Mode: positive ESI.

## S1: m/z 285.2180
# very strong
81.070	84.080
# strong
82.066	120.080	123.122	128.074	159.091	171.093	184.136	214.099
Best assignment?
Low-mass fragments fit 84.080 C5H10N+, 82.066 C5H8N+, 81.070 C6H9+. Possible markers: 84.080 (lysine or pipecolate immonium). Elutes at 145 s.

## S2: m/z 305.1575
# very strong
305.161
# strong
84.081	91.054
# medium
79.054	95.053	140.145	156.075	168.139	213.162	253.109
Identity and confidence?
Low-mass fragments fit 140.145 C9H18N+, 84.081 C5H10N+, 79.054 C6H7+. Possible markers: 84.081 (lysine or pipecolate immonium). Elutes at 148 s.

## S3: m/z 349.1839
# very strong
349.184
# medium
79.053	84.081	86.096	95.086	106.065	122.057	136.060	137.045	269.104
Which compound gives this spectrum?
Low-mass fragments fit 106.065 C7H8N+, 95.086 C7H11+, 86.096 C5H12N+, 84.081 C5H10N+. Possible markers: 84.081 (lysine or pipecolate immonium). Elutes at 148 s.

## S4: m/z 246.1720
# very strong
85.029 [C4H5O2+]
# medium
84.082 [C5H10N+]	87.046	91.055 [C7H7+]	93.039	95.087 [C7H11+]	108.069	112.111 [C7H14N+]	135.057	246.171 [precursor]
Identity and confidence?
Ion formula probably C12H24NO4+. Elutes at 149 s.

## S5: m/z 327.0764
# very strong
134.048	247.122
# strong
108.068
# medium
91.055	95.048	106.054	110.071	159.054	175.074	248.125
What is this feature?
Low-mass fragments fit 91.055 C7H7+. Tentative formulas, best first: C12H15N4O5S+, score 0.36. Elutes at 149 s.

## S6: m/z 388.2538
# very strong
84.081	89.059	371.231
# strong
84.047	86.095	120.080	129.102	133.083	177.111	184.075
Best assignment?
Ion formula probably C16H38NO9+. This scan alone may not settle the call. Elutes at 150 s.

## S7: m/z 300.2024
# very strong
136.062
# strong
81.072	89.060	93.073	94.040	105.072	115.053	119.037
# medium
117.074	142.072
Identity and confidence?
Low-mass fragments fit 89.060 C4H9O2+. Possible markers: 89.060 (polyethylene glycol unit). Elutes at 150 s.

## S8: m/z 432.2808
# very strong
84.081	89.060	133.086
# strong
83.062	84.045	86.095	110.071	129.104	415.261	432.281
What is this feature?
Low-mass fragments fit 129.104 C6H13N2O+, 89.060 C4H9O2+, 84.081 C5H10N+, 84.045 C4H6NO+, 83.062 C4H7N2+. Possible markers: 89.060 (polyethylene glycol unit), 84.081 (lysine or pipecolate immonium), 84.045 (glutamate or glutamine fragment). Elutes at 151 s.

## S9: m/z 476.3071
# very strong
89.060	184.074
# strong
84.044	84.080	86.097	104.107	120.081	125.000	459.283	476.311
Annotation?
Low-mass fragments fit 120.081 C8H10N+, 104.107 C5H14NO+, 89.060 C4H9O2+, 86.097 C5H12N+, 84.080 C5H10N+. Possible markers: 120.081 (phenylalanine immonium), 104.107 (choline), 89.060 (polyethylene glycol unit). Elutes at 152 s.

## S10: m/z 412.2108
# very strong
86.097 [C5H12N+]	125.001 [C2H6O4P+]	184.074 [C5H15NO4P+]
# strong
104.107 [C5H14NO+]	412.212 [precursor]
# medium
98.985 [H4O4P+]	109.101 [C8H13+]	143.012
# weak
79.055 [C6H7+]	87.100
Best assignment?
Tentatively the lipid LPC 9:1;O (C17H34NO8P, [M+H]+). Elutes at 153 s.

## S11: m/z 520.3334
# very strong
84.044	84.081	89.060 [C4H9O2+]	177.035
# strong
76.021	86.097	105.070 [C8H9+]	120.083	130.049	133.066 [C9H9O+]
What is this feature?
Ion formula probably C22H50NO12+. This scan alone may not settle the call. Elutes at 154 s.

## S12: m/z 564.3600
# very strong
84.081	86.097	89.060 [C4H9O2+]
# strong
84.045	110.072	120.079	133.087 [C6H13O3+]	136.074	547.333 [C24H51O13+ (NH3 lost)]	564.356 [precursor]
Annotation?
Ion formula probably C24H54NO13+. Elutes at 154 s.

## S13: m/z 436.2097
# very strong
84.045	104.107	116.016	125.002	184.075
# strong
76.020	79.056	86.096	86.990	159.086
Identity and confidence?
Low-mass fragments fit 104.107 C5H14NO+, 86.096 C5H12N+, 84.045 C4H6NO+, 79.056 C6H7+. Possible markers: 104.107 (choline), 84.045 (glutamate or glutamine fragment). Elutes at 156 s.

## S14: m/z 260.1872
# very strong
85.028 [C4H5O2+]
# strong
260.184 [precursor]
# medium
84.083	91.059	95.051	105.070 [C8H9+]	106.032	143.090	197.073	201.099
What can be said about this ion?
Ion formula probably C13H26NO4+. Elutes at 157 s.

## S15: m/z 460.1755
# very strong
84.044 [C4H6NO+]	177.033
# strong
76.020 [C2H6NS+]	85.040 [C3H5N2O+]	93.070 [C7H9+]	130.051 [C5H8NO3+]
# medium
83.061 [C4H7N2+]	112.039 [C5H6NO2+]	116.016 [C4H6NOS+]	185.040
Identity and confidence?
Ion formula probably C19H30N3O8S+. Elutes at 157 s.
Ranked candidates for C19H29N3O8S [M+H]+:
  CCC=CC=CC(CC(=O)O)SCC(NC(=O)CCC(N)C(=O)O)C(=O)NCC(=O)O (in silico): 0.10
  not listed: 0.90

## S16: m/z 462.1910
# very strong
84.044 [C4H6NO+]	130.051 [C5H8NO3+]	177.035
# strong
76.022 [C2H6NS+]	85.041 [C3H5N2O+]	93.071 [C7H9+]	95.087 [C7H11+]	179.047 [C8H7N2O3+]
# medium
131.046 [C4H7N2O3+]	462.194 [precursor]
Best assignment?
C19H32N3O8S+; most likely C19H31N3O8S as [M+H]+. No structure assigned. Class: Carboxylic acids and derivatives. Elutes at 158 s.
Ranked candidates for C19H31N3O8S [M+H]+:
  CCCCCC1OC(=O)CC1SCC(NC(=O)CCC(N)C(=O)O)C(=O)NCC(=O)O (in silico): 0.08
  CCCCC=CC(CC(=O)O)SCC(NC(=O)CCC(N)C(=O)O)C(=O)NCC(=O)O (in silico): 0.03
  not listed: 0.89

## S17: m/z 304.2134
# very strong
85.027 [C4H5O2+]
# medium
79.053 [C6H7+]	119.079	131.048	138.103	143.088	144.106	153.075 [C5H13O5+]	193.042	209.126
Which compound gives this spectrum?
Tentatively the lipid CAR 8:0;O (C15H29NO5, [M+H]+). This scan alone may not settle the call. Elutes at 158 s.

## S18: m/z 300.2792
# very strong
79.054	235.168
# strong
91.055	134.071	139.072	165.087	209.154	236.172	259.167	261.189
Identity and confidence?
Low-mass fragments fit 91.055 C7H7+. Possible markers: 91.055 (benzyl or tropylium). Elutes at 159 s.

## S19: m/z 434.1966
# very strong
76.021 [C2H6NS+]	84.044 [C4H6NO+]
# strong
159.083
# medium
81.035 [C5H5O+]	89.003	130.053	171.088	179.047 [C8H7N2O3+]	202.128 [C10H20NOS+]	305.154 [C13H25N2O4S+]
Annotation?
C18H32N3O7S+; most likely C18H31N3O7S as [M+H]+. No structure assigned. Class: Carboxylic acids and derivatives. This scan alone may not settle the call. Elutes at 159 s.
Ranked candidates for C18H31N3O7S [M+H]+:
  CCCCCC(=O)CCSCC(NC(=O)CCC(N)C(=O)O)C(=O)NCC(=O)O (in silico): 0.12
  CCCCCC(CC=O)SCC(NC(=O)CCC(N)C(=O)O)C(=O)NCC(=O)O: 0.09
  not listed: 0.79

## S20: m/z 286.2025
# very strong
85.028 [C4H5O2+]
# strong
79.056 [C6H7+]
# medium
75.044 [C3H7O2+]	84.082 [C5H10N+]	86.034	134.965	137.062	143.121	186.067	204.171
Best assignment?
Ion formula probably C15H28NO4+. Elutes at 162 s.

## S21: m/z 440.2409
# very strong
104.106 [C5H14NO+]	184.075
# strong
81.034 [C5H5O+]	81.068	86.098 [C5H12N+]	95.052	123.051	125.000 [C2H6O4P+]	128.066	440.239 [precursor]
What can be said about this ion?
Tentatively the lipid PC 11:0 (C19H38NO8P, [M+H]+). This scan alone may not settle the call. Elutes at 162 s.

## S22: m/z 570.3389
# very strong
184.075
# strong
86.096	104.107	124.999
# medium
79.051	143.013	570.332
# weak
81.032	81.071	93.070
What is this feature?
Low-mass fragments fit 104.107 C5H14NO+, 86.096 C5H12N+. Possible markers: 104.107 (choline). Elutes at 164 s.

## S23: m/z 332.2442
# very strong
85.029 [C4H5O2+]
# strong
332.247 [precursor]
# medium
84.081 [C5H10N+]	144.100
# weak
86.037	93.068	109.098	133.067	135.062	171.138
Identity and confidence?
Ion formula probably C17H34NO5+. This scan alone may not settle the call. Elutes at 165 s.

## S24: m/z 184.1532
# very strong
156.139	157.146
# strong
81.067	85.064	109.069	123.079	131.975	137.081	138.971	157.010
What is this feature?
Likely inorganic or metal-containing ion. This scan alone may not settle the call. Elutes at 169 s.

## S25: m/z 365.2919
# very strong
156.140 [C9H18NO+]	183.151 [C10H19N2O+]
# medium
79.056 [C6H7+]	81.071 [C6H9+]	83.050 [C5H7O+]	85.065 [C5H9O+]	87.044 [C4H7O2+]	91.056 [C7H7+]	137.081	157.142
Annotation?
Ion formula probably C20H37N4O2+. This scan alone may not settle the call. Elutes at 169 s.

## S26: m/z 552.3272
# very strong
184.075
# strong
86.096 [C5H12N+]	104.107 [C5H14NO+]	124.999 [C2H6O4P+]
# medium
185.081	552.334 [precursor]
# weak
87.102	98.984 [H4O4P+]	220.017	534.320
Identity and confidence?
Tentatively the lipid PC 18:1;O (C26H50NO9P, [M+H]+). Elutes at 172 s.

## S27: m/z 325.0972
# very strong
92.048	108.046 [C6H6NO+]	142.060	325.097 [precursor]
# strong
79.054 [C6H7+]	80.051 [C5H6N+]	110.036	110.059 [C6H8NO+]	156.011 [C6H6NO2S+]	170.090
What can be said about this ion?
C13H17N4O4S+; most likely C13H16N4O4S as [M+H]+. No structure assigned. Class: Benzene and substituted derivatives. Elutes at 174 s.
Ranked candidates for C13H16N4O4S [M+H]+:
  CCOc1ncnc(NS(=O)(=O)c2ccc(N)cc2)c1OC: 0.10
  not listed: 0.90

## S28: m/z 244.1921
# very strong
226.180 [C13H24NO2+ (H2O lost)]
# strong
95.088	163.151	180.172	198.186 [C12H24NO+ (CH2O2 lost)]
# medium
81.071 [C6H9+]	83.085 [C6H11+]	105.048	121.101 [C9H13+]	227.184
Annotation?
Tentatively N-Undecanoylglycine, CCCCCCCCCCC(=O)NCC(=O)O or a related isomer (C13H25NO3, [M+H]+). Elutes at 174 s.
Ranked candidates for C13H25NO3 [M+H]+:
  N-Undecanoylglycine, CCCCCCCCCCC(=O)NCC(=O)O: 0.45
  not listed: 0.55

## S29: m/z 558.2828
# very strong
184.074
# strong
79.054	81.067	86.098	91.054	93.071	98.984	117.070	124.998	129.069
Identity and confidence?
Low-mass fragments fit 117.070 C9H9+, 93.071 C7H9+, 86.098 C5H12N+, 79.054 C6H7+. Elutes at 178 s.

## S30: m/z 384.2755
# very strong
85.028 [C4H5O2+]	229.109 [C11H17O5+]
# strong
79.054 [C6H7+]	81.070 [C6H9+]	91.056 [C7H7+]	230.118	384.272 [precursor]
# medium
93.070 [C7H9+]	129.069 [C10H9+]	214.091
Best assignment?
Ion formula probably C21H38NO5+. Class: Fatty Acyls. Elutes at 178 s.

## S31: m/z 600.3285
# very strong
184.074 [C5H15NO4P+]
# strong
86.096 [C5H12N+]	104.107 [C5H14NO+]	125.000 [C2H6O4P+]
# medium
98.986	126.001	600.330 [precursor]
# weak
143.010 [C2H8O5P+]	166.063 [C5H13NO3P+]	185.079
Best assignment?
C30H51NO9P+; most likely C30H50NO9P as [M+H]+. No structure assigned. Class: Glycerophospholipids. Elutes at 178 s.

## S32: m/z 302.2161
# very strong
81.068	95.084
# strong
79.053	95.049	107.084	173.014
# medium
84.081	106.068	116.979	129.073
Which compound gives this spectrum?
Low-mass fragments fit 84.081 C5H10N+. Possible markers: 84.081 (lysine or pipecolate immonium). Elutes at 184 s.

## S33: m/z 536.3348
# very strong
184.074 [C5H15NO4P+]
# strong
86.096 [C5H12N+]	104.107 [C5H14NO+]	125.000 [C2H6O4P+]
# medium
185.077	518.326 [C26H49NO7P+ (H2O lost)]
# weak
81.069	87.099	95.084	519.323
Identity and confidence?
C26H51NO8P+; most likely C26H50NO8P as [M+H]+. No structure assigned. Class: Glycerophospholipids. Elutes at 184 s.

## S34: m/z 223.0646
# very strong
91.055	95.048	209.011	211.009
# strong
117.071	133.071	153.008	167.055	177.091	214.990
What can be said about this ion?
Low-mass fragments fit 117.071 C9H9+, 91.055 C7H7+. Possible markers: 91.055 (benzyl or tropylium). Elutes at 188 s.

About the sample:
Sample origin: Mus musculus
MS platform: maXis
Study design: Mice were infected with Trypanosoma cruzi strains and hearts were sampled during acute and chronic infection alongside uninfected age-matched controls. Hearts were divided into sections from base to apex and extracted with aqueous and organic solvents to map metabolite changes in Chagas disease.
Material: heart tissue
Health: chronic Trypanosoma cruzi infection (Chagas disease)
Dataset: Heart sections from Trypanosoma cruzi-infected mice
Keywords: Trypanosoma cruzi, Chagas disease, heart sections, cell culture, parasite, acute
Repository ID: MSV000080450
